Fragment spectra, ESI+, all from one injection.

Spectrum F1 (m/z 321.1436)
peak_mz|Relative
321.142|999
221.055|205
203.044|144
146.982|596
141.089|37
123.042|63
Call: [M+Na]+ of C12H27O6P, probably Bis(2-butoxyethyl) hydrogen phosphate, CCCCOCCOP(=O)(O)OCCOCCCC. Estimated probability 0.83. RT = 4.0 min.
Chance of each structure for C12H27O6P [M+Na]+: 0.83 Bis(2-butoxyethyl) hydrogen phosphate, CCCCOCCOP(=O)(O)OCCOCCCC; 0.17 none of these
Peaks: 321.142: precursor; 221.055: C6H15NaO5P+; 203.044: C6H13NaO4P+; 146.982: C2H5NaO4P+; 141.089: C6H14NaO2+

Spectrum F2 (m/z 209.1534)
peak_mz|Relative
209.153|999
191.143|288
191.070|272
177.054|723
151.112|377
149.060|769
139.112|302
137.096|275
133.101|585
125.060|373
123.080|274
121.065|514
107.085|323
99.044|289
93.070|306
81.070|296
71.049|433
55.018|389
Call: Likely formula C13H20O2 ([M+H]+, ion C13H21O2+). Estimated probability 0.92. RT = 4.1 min.
Peaks: 209.153: precursor; 191.143: C13H19O+ (loss of H2O); 151.112: C10H15O+ (loss of C3H6O); 139.112: C9H15O+ (loss of C4H6O); 137.096: C9H13O+ (loss of C4H8O); 133.101: C10H13+ (loss of C3H8O2); 125.060: C7H9O2+ (loss of C6H12); 123.080: C8H11O+ (loss of C5H10O); 121.065: C8H9O+ (loss of C5H12O); 107.085: C8H11+; 99.044: C5H7O2+; 93.070: C7H9+; 81.070: C6H9+; 71.049: C4H7O+; 55.018: C3H3O+

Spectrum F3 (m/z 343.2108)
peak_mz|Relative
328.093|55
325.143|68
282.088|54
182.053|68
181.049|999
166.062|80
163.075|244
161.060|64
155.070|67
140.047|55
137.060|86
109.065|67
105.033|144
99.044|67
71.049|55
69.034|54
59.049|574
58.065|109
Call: Likely metal adduct ion. Estimated probability 0.51. RT = 4.1 min

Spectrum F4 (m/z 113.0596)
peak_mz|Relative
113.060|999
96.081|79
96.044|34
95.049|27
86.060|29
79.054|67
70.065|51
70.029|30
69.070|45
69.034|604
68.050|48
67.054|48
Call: Tentatively (Hydroxyethyl)methacrylate, C=C(C)C(=O)OCCO (C6H10O3, [M+H-H2O]+). Estimated probability 0.67. RT = 4.1 min.
Chance of each structure for C6H10O3 [M+H-H2O]+: 0.67 (Hydroxyethyl)methacrylate, C=C(C)C(=O)OCCO; 0.33 none of these
Peaks: 113.060: precursor; 95.049: C6H7O+ (loss of H2O); 69.070: C5H9+ (loss of CO2); 69.034: C4H5O+ (loss of C2H4O); 67.054: C5H7+ (loss of CH2O2)

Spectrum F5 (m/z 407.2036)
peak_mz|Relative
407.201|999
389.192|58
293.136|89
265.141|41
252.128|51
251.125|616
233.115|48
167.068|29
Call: Tentative composition C20H32NaO7+. A better scan would help confirm this. Estimated probability 0.83. RT = 4.1 min.
Peaks: 407.201: precursor; 389.192: C20H30NaO6+ (loss of H2O); 293.136: C14H22NaO5+; 265.141: C13H22NaO4+; 251.125: C12H20NaO4+; 233.115: C12H18NaO3+; 167.068: C7H12NaO3+

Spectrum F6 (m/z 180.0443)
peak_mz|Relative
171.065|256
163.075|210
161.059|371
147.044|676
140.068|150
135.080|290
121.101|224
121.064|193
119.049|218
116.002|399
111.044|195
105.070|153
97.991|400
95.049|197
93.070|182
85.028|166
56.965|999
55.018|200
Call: Fragments with one fitting formula: 105.070 C8H9+, 85.028 C4H5O2+, 55.018 C3H3O+. RT = 4.1 min

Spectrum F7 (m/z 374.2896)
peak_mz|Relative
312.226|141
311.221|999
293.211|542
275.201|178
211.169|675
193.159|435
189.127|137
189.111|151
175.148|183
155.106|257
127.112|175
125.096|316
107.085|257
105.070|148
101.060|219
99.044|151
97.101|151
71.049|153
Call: Tentative composition C20H40NO5+. A better scan would help confirm this. Estimated probability 0.90. RT = 4.1 min.
Peaks: 311.221: C18H31O4+ (loss of C2H9NO); 293.211: C18H29O3+ (loss of C2H11NO2); 275.201: C18H27O2+ (loss of C2H13NO3); 211.169: C13H23O2+; 193.159: C13H21O+; 189.127: C13H17O+; 189.111: C9H17O4+; 175.148: C13H19+; 155.106: C9H15O2+; 127.112: C8H15O+; 125.096: C8H13O+; 107.085: C8H11+; 105.070: C8H9+; 101.060: C5H9O2+; 99.044: C5H7O2+; 97.101: C7H13+; 71.049: C4H7O+

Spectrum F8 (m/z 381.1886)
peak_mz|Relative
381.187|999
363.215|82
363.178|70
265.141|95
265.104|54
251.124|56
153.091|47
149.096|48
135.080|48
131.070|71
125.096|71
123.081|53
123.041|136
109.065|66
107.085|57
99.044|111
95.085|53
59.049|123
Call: Tentative composition C18H30NaO7+. Another ion of the same compound would help confirm this. Estimated probability 0.68. RT = 4.2 min.
Peaks: 381.187: precursor; 363.178: C18H28NaO6+ (loss of H2O); 265.141: C13H22NaO4+; 265.104: C12H18NaO5+; 251.124: C12H20NaO4+; 153.091: C9H13O2+; 149.096: C10H13O+; 135.080: C9H11O+; 131.070: C6H11O3+; 125.096: C8H13O+; 123.081: C8H11O+; 123.041: C5H8NaO2+; 109.065: C7H9O+; 107.085: C8H11+; 99.044: C5H7O2+; 95.085: C7H11+; 59.049: C3H7O+

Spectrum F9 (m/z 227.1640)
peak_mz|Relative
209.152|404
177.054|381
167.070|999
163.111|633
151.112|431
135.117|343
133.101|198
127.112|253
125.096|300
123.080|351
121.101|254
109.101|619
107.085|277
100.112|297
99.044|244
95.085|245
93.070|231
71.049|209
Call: Likely formula C13H22O3 ([M+H]+, ion C13H23O3+). Estimated probability 0.97. RT = 4.2 min.
Peaks: 163.111: C11H15O+ (loss of C2H8O2); 151.112: C10H15O+ (loss of C3H8O2); 135.117: C10H15+ (loss of C3H8O3); 133.101: C10H13+ (loss of C3H10O3); 127.112: C8H15O+; 125.096: C8H13O+; 123.080: C8H11O+; 121.101: C9H13+; 109.101: C8H13+; 107.085: C8H11+; 99.044: C5H7O2+; 95.085: C7H11+; 93.070: C7H9+; 71.049: C4H7O+

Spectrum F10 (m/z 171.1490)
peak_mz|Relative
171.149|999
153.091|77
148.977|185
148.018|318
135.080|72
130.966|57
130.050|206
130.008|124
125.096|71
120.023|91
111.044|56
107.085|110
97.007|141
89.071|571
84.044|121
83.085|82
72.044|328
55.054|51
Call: Likely formula C9H18N2O ([M+H]+, ion C9H19N2O+). A better scan would help confirm this. Estimated probability 0.86. RT = 4.2 min.
Peaks: 171.149: precursor; 125.096: C8H13O+ (loss of CH6N2); 107.085: C8H11+ (loss of CH8N2O); 89.071: C3H9N2O+ (loss of C6H10); 84.044: C4H6NO+ (loss of C5H13N); 83.085: C6H11+ (loss of C3H8N2O); 72.044: C3H6NO+ (loss of C6H13N); 55.054: C4H7+

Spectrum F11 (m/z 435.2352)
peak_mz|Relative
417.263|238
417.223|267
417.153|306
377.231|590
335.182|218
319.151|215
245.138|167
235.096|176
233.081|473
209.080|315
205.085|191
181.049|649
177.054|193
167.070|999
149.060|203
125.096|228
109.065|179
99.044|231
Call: Tentative composition C22H36NaO7+. Estimated probability 0.56. RT = 4.2 min.
Peaks: 335.182: C17H28NaO5+; 319.151: C16H24NaO5+; 245.138: C12H21O5+; 235.096: C13H15O4+; 233.081: C13H13O4+; 209.080: C11H13O4+; 205.085: C12H13O3+; 181.049: C9H9O4+; 177.054: C10H9O3+; 167.070: C9H11O3+; 149.060: C9H9O2+; 125.096: C8H13O+; 109.065: C7H9O+; 99.044: C5H7O2+

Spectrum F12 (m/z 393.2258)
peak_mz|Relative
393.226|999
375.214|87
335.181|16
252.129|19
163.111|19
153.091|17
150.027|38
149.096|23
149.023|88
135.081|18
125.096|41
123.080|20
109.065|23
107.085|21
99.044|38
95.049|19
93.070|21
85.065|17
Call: Tentative composition C22H33O6+. Estimated probability 0.72. RT = 4.2 min.
Peaks: 393.226: precursor; 163.111: C11H15O+; 153.091: C9H13O2+; 149.096: C10H13O+; 149.023: C8H5O3+; 135.081: C9H11O+; 125.096: C8H13O+; 123.080: C8H11O+; 109.065: C7H9O+; 107.085: C8H11+; 99.044: C5H7O2+; 95.049: C6H7O+; 93.070: C7H9+; 85.065: C5H9O+

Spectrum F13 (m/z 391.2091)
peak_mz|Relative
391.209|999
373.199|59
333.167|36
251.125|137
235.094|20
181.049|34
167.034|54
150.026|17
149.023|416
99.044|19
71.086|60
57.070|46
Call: Likely formula C20H32O6 ([M+Na]+, ion C20H32NaO6+). Estimated probability 0.73. RT = 4.2 min.
Peaks: 391.209: precursor; 373.199: C20H30NaO5+ (loss of H2O); 333.167: C17H26NaO5+ (loss of C3H6O); 251.125: C12H20NaO4+; 235.094: C11H16NaO4+; 181.049: C9H9O4+; 167.034: C8H7O4+; 149.023: C8H5O3+; 99.044: C5H7O2+; 71.086: C5H11+; 57.070: C4H9+

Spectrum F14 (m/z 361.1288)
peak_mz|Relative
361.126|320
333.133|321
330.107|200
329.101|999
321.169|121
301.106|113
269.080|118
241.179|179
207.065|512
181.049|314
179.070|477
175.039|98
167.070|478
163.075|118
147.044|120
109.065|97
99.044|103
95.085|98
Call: Likely formula C19H20O7 ([M+H]+, ion C19H21O7+). Estimated probability 0.75. RT = 4.2 min.
Peaks: 361.126: precursor; 333.133: C18H21O6+ (loss of CO); 329.101: C18H17O6+ (loss of CH4O); 301.106: C17H17O5+ (loss of C2H4O2); 269.080: C16H13O4+ (loss of C3H8O3); 207.065: C11H11O4+; 181.049: C9H9O4+; 179.070: C10H11O3+; 175.039: C10H7O3+; 167.070: C9H11O3+; 163.075: C10H11O2+; 147.044: C9H7O2+; 109.065: C7H9O+; 99.044: C5H7O2+; 95.085: C7H11+

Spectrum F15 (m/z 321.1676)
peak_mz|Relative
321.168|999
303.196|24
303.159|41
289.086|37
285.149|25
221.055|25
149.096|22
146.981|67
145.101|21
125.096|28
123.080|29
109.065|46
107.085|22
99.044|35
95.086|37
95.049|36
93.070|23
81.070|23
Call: Tentative composition C16H26NaO5+. Another ion of the same compound would help confirm this. Estimated probability 0.85. RT = 4.2 min.
Peaks: 321.168: precursor; 149.096: C10H13O+; 145.101: C11H13+; 125.096: C8H13O+; 123.080: C8H11O+; 109.065: C7H9O+; 107.085: C8H11+; 99.044: C5H7O2+; 95.086: C7H11+; 95.049: C6H7O+; 93.070: C7H9+; 81.070: C6H9+

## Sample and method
Source given for the study: built environment
Acquired on: Q Exactive
Sample: surface location: floor_addIfOfficeOrLab; material: metal surface swab; method: C18 positive ESI Q Exactive Plus; setting: teaching building; extract: 50% ethanol
Data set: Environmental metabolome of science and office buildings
Keywords: built environment
